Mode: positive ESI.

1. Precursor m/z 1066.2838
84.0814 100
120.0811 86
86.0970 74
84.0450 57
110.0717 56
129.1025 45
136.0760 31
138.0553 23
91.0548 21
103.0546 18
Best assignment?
Fragments with one fitting formula: 120.0811 C8H10N+, 110.0717 C5H8N3+, 103.0546 C8H7+, 91.0548 C7H7+, 86.0970 C5H12N+, 84.0814 C5H10N+, 84.0450 C4H6NO+. Commonly read as 120.0811 (phenylalanine immonium), 110.0717 (histidine immonium), 91.0548 (benzyl or tropylium), though other structures fit. tR 2.6 min.

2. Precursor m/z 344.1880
163.1483 100 C12H19+ (loss of C5H11NO4S)
93.0704 92 C7H9+
79.0549 64 C6H7+
107.0859 54 C8H11+
81.0705 54 C6H9+
67.0550 45 C5H7+
88.0399 45 C3H6NO2+
344.1872 38 C17H30NO4S+ (precursor)
121.1015 37 C9H13+
95.0860 28 C7H11+
Annotation?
Likely formula C17H29NO4S ([M+H]+, ion C17H30NO4S+). (p = 0.73). tR 2.7 min.

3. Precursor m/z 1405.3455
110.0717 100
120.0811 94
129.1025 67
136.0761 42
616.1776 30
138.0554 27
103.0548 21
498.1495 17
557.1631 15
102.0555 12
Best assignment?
Fragments with one fitting formula: 138.0554 C7H8NO2+, 136.0761 C8H10NO+, 120.0811 C8H10N+, 110.0717 C5H8N3+, 103.0548 C8H7+, 102.0555 C4H8NO2+. Commonly read as 136.0761 (tyrosine immonium), 120.0811 (phenylalanine immonium), 110.0717 (histidine immonium), though other structures fit. tR 2.7 min.

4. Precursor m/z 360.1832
130.0501 100 C5H8NO3+
179.1434 60 C12H19O+ (loss of C5H11NO4S)
163.1315 46
84.0450 44 C4H6NO+
76.0222 34 C2H6NS+
95.0860 33 C7H11+
146.0273 29 C5H8NO2S+
122.0273 28 C3H8NO2S+
81.0706 27 C6H9+
95.0496 26 C6H7O+
What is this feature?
Likely formula C17H29NO5S ([M+H]+, ion C17H30NO5S+). (p = 0.80). tR 2.8 min.
Structure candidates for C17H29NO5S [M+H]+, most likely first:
CCCCCCCC=CC(CC(=O)O)SCC(NC(C)=O)C(=O)O (in silico), p=10%
CCCCCCCCC1OC(=O)CC1SCC(NC(C)=O)C(=O)O (in silico), p=3%
none of these, p=87%

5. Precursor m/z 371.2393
85.0290 100 C4H5O2+
371.2408 56 C18H36NaO6+ (precursor)
86.0324 24
268.2640 15
60.0816 12
329.1945 7 C15H30NaO6+ (loss of C3H6)
69.0707 6 C5H9+
81.0706 4 C6H9+
67.0550 4 C5H7+
57.0707 4 C4H9+
What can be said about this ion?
Likely formula C18H36O6 ([M+Na]+, ion C18H36NaO6+). Another ion of the same compound would help confirm this. (p = 0.75). tR 2.8 min.

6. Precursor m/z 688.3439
385.2739 100
122.0604 83 C7H8NO+
604.3044 77 C32H47NO8P+ (loss of CH8O4)
188.0920 64 C8H14NO4+
91.0548 47 C7H7+
67.0550 44 C5H7+
79.0549 44 C6H7+
140.0708 43 C7H10NO2+
152.0708 36 C8H10NO2+
95.0497 32 C6H7O+
Best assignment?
Tentatively CCC=CCC=CCC=CCC=CCC=CCC=CCCC(=O)OC(CO)COP(=O)(O)OCCNCC1(O)OCC(O)C(O)C1O or a related isomer (C33H54NO12P, [M+H]+). (p = 0.52). tR 2.9 min.
Structure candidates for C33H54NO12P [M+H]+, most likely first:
CCC=CCC=CCC=CCC=CCC=CCC=CCCC(=O)OCC(O)COP(=O)(O)OCCNCC1(O)OCC(O)C(O)C1O, p=30%
CCC=CCC=CCC=CCC=CCC=CCC=CCCC(=O)OC(CO)COP(=O)(O)OCCNCC1(O)OCC(O)C(O)C1O, p=29%
none of these, p=41%

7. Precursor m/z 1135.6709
104.1074 100 C5H14NO+
568.3397 92
184.0735 91 C5H15NO4P+
616.1761 86
86.0970 55 C5H12N+
498.1503 53
557.1635 48
125.0000 27 C2H6O4P+
497.1428 11
550.3295 8
Annotation?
Likely the lipid LPC 22:6 (C30H50NO7P, [2M+H]+). Another ion of the same compound would help confirm this. (p = 0.79). tR 2.9 min.

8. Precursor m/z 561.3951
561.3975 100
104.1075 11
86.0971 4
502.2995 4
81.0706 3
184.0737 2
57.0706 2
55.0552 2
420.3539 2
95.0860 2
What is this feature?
Fragments with one fitting formula: 104.1075 C5H14NO+, 95.0860 C7H11+, 86.0971 C5H12N+, 81.0706 C6H9+, 57.0706 C4H9+. Commonly read as 104.1075 (choline), though other structures fit. tR 3.1 min.

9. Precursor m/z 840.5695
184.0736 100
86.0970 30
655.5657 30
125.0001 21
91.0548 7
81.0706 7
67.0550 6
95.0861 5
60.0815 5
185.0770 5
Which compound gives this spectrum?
Fragments with one fitting formula: 95.0861 C7H11+, 91.0548 C7H7+, 86.0970 C5H12N+, 81.0706 C6H9+, 67.0550 C5H7+, 60.0815 C3H10N+. tR 3.6 min.

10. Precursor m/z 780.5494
146.9820 100 C2H5NaO4P+
86.0970 97 C5H12N+
597.4861 52
67.0550 47 C5H7+
81.0706 45 C6H9+
721.4783 43 C39H71NaO8P+ (loss of C3H9N)
780.5510 40 C42H80NNaO8P+ (precursor)
95.0861 36 C7H11+
389.3048 31 C23H42NaO3+
57.0707 22 C4H9+
What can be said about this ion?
Likely formula C42H80NO8P ([M+Na]+, ion C42H80NNaO8P+). (p = 0.90). tR 4.8 min.

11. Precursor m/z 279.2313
279.2317 100 C18H31O2+ (precursor)
67.0549 25 C5H7+
149.0238 22
81.0706 19 C6H9+ (loss of C12H22O2)
219.0579 10
79.0552 10 C6H7+
95.0863 8 C7H11+ (loss of C11H20O2)
93.0706 7 C7H9+ (loss of C11H22O2)
55.0551 7 C4H7+
57.0708 6 C4H9+
What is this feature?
Tentatively the lipid FA 18:2;O (C18H32O3, [M+H-H2O]+). (p = 0.51). tR 5.2 min.

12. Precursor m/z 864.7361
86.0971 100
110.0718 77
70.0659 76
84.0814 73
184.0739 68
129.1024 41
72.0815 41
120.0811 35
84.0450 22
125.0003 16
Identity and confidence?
Fragments with one fitting formula: 120.0811 C8H10N+, 110.0718 C5H8N3+, 86.0971 C5H12N+, 84.0814 C5H10N+, 84.0450 C4H6NO+, 72.0815 C4H10N+, 70.0659 C4H8N+. Commonly read as 120.0811 (phenylalanine immonium), 110.0718 (histidine immonium), 84.0814 (lysine or pipecolate immonium), though other structures fit. tR 5.7 min.

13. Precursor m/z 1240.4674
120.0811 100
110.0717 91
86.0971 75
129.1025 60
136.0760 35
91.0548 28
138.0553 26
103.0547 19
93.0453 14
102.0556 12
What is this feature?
Fragments with one fitting formula: 138.0553 C7H8NO2+, 120.0811 C8H10N+, 110.0717 C5H8N3+, 103.0547 C8H7+, 102.0556 C4H8NO2+, 93.0453 C5H5N2+, 91.0548 C7H7+, 86.0971 C5H12N+. Commonly read as 120.0811 (phenylalanine immonium), 110.0717 (histidine immonium), 91.0548 (benzyl or tropylium), though other structures fit. tR 5.7 min.

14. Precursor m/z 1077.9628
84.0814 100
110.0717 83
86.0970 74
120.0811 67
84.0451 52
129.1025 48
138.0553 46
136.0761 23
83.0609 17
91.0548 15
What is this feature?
Fragments with one fitting formula: 136.0761 C8H10NO+, 120.0811 C8H10N+, 110.0717 C5H8N3+, 91.0548 C7H7+, 86.0970 C5H12N+, 84.0814 C5H10N+, 84.0451 C4H6NO+, 83.0609 C4H7N2+. Commonly read as 136.0761 (tyrosine immonium), 120.0811 (phenylalanine immonium), 110.0717 (histidine immonium), though other structures fit. tR 5.7 min.

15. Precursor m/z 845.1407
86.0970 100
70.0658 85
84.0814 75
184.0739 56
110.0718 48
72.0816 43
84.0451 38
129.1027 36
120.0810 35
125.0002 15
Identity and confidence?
Fragments with one fitting formula: 129.1027 C6H13N2O+, 120.0810 C8H10N+, 110.0718 C5H8N3+, 86.0970 C5H12N+, 84.0814 C5H10N+, 84.0451 C4H6NO+, 72.0816 C4H10N+, 70.0658 C4H8N+. Commonly read as 120.0810 (phenylalanine immonium), 110.0718 (histidine immonium), 84.0814 (lysine or pipecolate immonium), though other structures fit. tR 5.8 min.

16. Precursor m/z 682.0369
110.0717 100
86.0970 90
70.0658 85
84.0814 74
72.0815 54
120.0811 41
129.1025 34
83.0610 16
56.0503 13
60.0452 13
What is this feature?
Fragments with one fitting formula: 120.0811 C8H10N+, 110.0717 C5H8N3+, 86.0970 C5H12N+, 84.0814 C5H10N+, 83.0610 C4H7N2+, 72.0815 C4H10N+, 70.0658 C4H8N+, 60.0452 C2H6NO+, 56.0503 C3H6N+. Commonly read as 120.0811 (phenylalanine immonium), 110.0717 (histidine immonium), 86.0970 (leucine or isoleucine immonium), though other structures fit. tR 5.8 min.

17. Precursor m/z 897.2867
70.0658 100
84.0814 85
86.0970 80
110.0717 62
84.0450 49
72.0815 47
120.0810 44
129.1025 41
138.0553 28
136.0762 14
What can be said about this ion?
Fragments with one fitting formula: 138.0553 C7H8NO2+, 136.0762 C8H10NO+, 120.0810 C8H10N+, 110.0717 C5H8N3+, 86.0970 C5H12N+, 84.0814 C5H10N+, 84.0450 C4H6NO+, 72.0815 C4H10N+, 70.0658 C4H8N+. Commonly read as 120.0810 (phenylalanine immonium), 110.0717 (histidine immonium), 84.0814 (lysine or pipecolate immonium), though other structures fit. tR 5.8 min.

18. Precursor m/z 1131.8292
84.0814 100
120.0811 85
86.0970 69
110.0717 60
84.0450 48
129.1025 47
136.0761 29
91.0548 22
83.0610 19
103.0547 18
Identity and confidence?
Fragments with one fitting formula: 136.0761 C8H10NO+, 120.0811 C8H10N+, 110.0717 C5H8N3+, 103.0547 C8H7+, 91.0548 C7H7+, 86.0970 C5H12N+, 84.0814 C5H10N+, 84.0450 C4H6NO+, 83.0610 C4H7N2+. Commonly read as 136.0761 (tyrosine immonium), 120.0811 (phenylalanine immonium), 110.0717 (histidine immonium), though other structures fit. tR 5.9 min.

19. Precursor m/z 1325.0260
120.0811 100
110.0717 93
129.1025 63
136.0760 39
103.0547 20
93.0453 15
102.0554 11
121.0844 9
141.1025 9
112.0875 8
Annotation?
Fragments with one fitting formula: 120.0811 C8H10N+, 112.0875 C5H10N3+, 110.0717 C5H8N3+, 103.0547 C8H7+, 102.0554 C4H8NO2+, 93.0453 C5H5N2+. Commonly read as 120.0811 (phenylalanine immonium), 110.0717 (histidine immonium), though other structures fit. tR 5.9 min.

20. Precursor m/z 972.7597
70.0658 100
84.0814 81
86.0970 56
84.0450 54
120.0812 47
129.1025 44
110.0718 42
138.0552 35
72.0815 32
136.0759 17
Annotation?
Fragments with one fitting formula: 120.0812 C8H10N+, 110.0718 C5H8N3+, 86.0970 C5H12N+, 84.0814 C5H10N+, 84.0450 C4H6NO+, 72.0815 C4H10N+, 70.0658 C4H8N+. Commonly read as 120.0812 (phenylalanine immonium), 110.0718 (histidine immonium), 86.0970 (leucine or isoleucine immonium), though other structures fit. tR 5.9 min.

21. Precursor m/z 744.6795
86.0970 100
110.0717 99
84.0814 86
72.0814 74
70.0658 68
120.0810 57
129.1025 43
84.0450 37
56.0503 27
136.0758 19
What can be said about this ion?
Fragments with one fitting formula: 120.0810 C8H10N+, 110.0717 C5H8N3+, 86.0970 C5H12N+, 84.0814 C5H10N+, 84.0450 C4H6NO+, 72.0814 C4H10N+, 70.0658 C4H8N+, 56.0503 C3H6N+. Commonly read as 120.0810 (phenylalanine immonium), 110.0717 (histidine immonium), 84.0814 (lysine or pipecolate immonium), though other structures fit. tR 5.9 min.

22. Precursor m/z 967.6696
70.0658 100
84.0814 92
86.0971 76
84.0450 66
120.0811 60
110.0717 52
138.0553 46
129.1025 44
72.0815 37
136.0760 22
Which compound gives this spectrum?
Fragments with one fitting formula: 120.0811 C8H10N+, 110.0717 C5H8N3+, 86.0971 C5H12N+, 84.0814 C5H10N+, 84.0450 C4H6NO+, 72.0815 C4H10N+, 70.0658 C4H8N+. Commonly read as 120.0811 (phenylalanine immonium), 110.0717 (histidine immonium), 86.0971 (leucine or isoleucine immonium), though other structures fit. tR 5.9 min.

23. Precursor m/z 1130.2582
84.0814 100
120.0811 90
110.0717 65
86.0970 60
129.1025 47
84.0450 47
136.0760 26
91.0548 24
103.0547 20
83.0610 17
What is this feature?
Fragments with one fitting formula: 120.0811 C8H10N+, 110.0717 C5H8N3+, 103.0547 C8H7+, 91.0548 C7H7+, 86.0970 C5H12N+, 84.0814 C5H10N+, 84.0450 C4H6NO+, 83.0610 C4H7N2+. Commonly read as 120.0811 (phenylalanine immonium), 110.0717 (histidine immonium), 91.0548 (benzyl or tropylium), though other structures fit. tR 5.9 min.

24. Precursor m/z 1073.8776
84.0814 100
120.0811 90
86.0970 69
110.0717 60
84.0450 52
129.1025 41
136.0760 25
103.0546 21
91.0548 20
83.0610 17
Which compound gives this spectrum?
Fragments with one fitting formula: 120.0811 C8H10N+, 110.0717 C5H8N3+, 103.0546 C8H7+, 91.0548 C7H7+, 86.0970 C5H12N+, 84.0814 C5H10N+, 84.0450 C4H6NO+, 83.0610 C4H7N2+. Commonly read as 120.0811 (phenylalanine immonium), 110.0717 (histidine immonium), 91.0548 (benzyl or tropylium), though other structures fit. tR 5.9 min.

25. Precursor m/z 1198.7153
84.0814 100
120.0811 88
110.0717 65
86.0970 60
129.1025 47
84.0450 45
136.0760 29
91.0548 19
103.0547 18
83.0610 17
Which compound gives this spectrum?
Fragments with one fitting formula: 120.0811 C8H10N+, 110.0717 C5H8N3+, 103.0547 C8H7+, 91.0548 C7H7+, 86.0970 C5H12N+, 84.0814 C5H10N+, 84.0450 C4H6NO+, 83.0610 C4H7N2+. Commonly read as 120.0811 (phenylalanine immonium), 110.0717 (histidine immonium), 91.0548 (benzyl or tropylium), though other structures fit. tR 5.9 min.

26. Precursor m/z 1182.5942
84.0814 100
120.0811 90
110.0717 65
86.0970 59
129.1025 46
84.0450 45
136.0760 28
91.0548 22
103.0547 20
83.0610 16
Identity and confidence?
Fragments with one fitting formula: 120.0811 C8H10N+, 110.0717 C5H8N3+, 103.0547 C8H7+, 91.0548 C7H7+, 86.0970 C5H12N+, 84.0814 C5H10N+, 84.0450 C4H6NO+, 83.0610 C4H7N2+. Commonly read as 120.0811 (phenylalanine immonium), 110.0717 (histidine immonium), 91.0548 (benzyl or tropylium), though other structures fit. tR 5.9 min.

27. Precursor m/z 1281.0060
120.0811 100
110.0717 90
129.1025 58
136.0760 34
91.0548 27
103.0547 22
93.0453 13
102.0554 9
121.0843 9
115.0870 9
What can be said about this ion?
Fragments with one fitting formula: 120.0811 C8H10N+, 115.0870 C5H11N2O+, 110.0717 C5H8N3+, 103.0547 C8H7+, 102.0554 C4H8NO2+, 93.0453 C5H5N2+, 91.0548 C7H7+. Commonly read as 120.0811 (phenylalanine immonium), 110.0717 (histidine immonium), 91.0548 (benzyl or tropylium), though other structures fit. tR 5.9 min.

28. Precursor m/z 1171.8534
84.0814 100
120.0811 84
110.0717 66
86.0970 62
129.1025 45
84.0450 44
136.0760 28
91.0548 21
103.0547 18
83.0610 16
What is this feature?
Fragments with one fitting formula: 120.0811 C8H10N+, 110.0717 C5H8N3+, 103.0547 C8H7+, 91.0548 C7H7+, 86.0970 C5H12N+, 84.0814 C5H10N+, 84.0450 C4H6NO+, 83.0610 C4H7N2+. Commonly read as 120.0811 (phenylalanine immonium), 110.0717 (histidine immonium), 91.0548 (benzyl or tropylium), though other structures fit. tR 5.9 min.

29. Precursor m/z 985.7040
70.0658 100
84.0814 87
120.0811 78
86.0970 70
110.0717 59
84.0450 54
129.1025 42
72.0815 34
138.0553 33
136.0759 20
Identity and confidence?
Fragments with one fitting formula: 138.0553 C7H8NO2+, 120.0811 C8H10N+, 110.0717 C5H8N3+, 86.0970 C5H12N+, 84.0814 C5H10N+, 84.0450 C4H6NO+, 72.0815 C4H10N+, 70.0658 C4H8N+. Commonly read as 120.0811 (phenylalanine immonium), 110.0717 (histidine immonium), 86.0970 (leucine or isoleucine immonium), though other structures fit. tR 5.9 min.

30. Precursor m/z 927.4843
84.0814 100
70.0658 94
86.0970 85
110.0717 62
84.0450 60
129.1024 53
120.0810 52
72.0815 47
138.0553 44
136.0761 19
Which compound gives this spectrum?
Fragments with one fitting formula: 136.0761 C8H10NO+, 120.0810 C8H10N+, 110.0717 C5H8N3+, 86.0970 C5H12N+, 84.0814 C5H10N+, 84.0450 C4H6NO+, 72.0815 C4H10N+, 70.0658 C4H8N+. Commonly read as 136.0761 (tyrosine immonium), 120.0810 (phenylalanine immonium), 110.0717 (histidine immonium), though other structures fit. tR 5.9 min.

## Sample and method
Species: Mus musculus
Instrument: Q Exactive Plus
Study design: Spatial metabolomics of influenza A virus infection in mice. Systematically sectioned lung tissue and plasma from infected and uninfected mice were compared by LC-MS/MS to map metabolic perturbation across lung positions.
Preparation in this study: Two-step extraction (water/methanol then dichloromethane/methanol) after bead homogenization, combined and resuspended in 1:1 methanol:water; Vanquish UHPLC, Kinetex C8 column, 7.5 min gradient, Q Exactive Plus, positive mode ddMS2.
Latitude and longitude as deposited: 35.19 N, 97.44 W
Treatment: influenza A virus infection
Extract: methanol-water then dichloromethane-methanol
Material: plasma
Method: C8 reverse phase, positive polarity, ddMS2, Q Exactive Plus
Health: influenza
Project: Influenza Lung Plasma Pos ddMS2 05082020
